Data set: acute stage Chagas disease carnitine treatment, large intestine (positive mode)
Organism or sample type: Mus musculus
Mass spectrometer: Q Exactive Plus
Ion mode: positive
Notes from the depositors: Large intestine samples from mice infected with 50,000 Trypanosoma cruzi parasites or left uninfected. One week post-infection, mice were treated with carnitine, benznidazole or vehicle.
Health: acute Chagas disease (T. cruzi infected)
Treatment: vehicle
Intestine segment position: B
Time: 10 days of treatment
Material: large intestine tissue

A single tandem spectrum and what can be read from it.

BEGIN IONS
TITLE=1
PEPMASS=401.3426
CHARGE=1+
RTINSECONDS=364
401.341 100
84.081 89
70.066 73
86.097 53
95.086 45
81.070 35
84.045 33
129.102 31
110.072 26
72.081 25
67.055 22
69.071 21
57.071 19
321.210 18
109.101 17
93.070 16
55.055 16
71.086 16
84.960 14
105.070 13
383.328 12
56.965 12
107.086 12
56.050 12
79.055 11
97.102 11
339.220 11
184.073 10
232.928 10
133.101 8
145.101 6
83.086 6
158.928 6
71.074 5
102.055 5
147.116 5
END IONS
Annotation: By mass alone: 145.101 C11H13+, 133.101 C10H13+, 110.072 C5H8N3+, 109.101 C8H13+, 107.086 C8H11+, 105.070 C8H9+, 102.055 C4H8NO2+, 97.102 C7H13+, 95.086 C7H11+, 93.070 C7H9+, 86.097 C5H12N+, 84.081 C5H10N+, 84.045 C4H6NO+, 83.086 C6H11+, 81.070 C6H9+, 79.055 C6H7+, 72.081 C4H10N+, 71.086 C5H11+, 70.066 C4H8N+, 69.071 C5H9+, 67.055 C5H7+, 57.071 C4H9+, 56.050 C3H6N+, 55.055 C4H7+. Possible markers: 110.072 (histidine immonium), 84.081 (lysine or pipecolate immonium), 84.045 (glutamate or glutamine fragment).
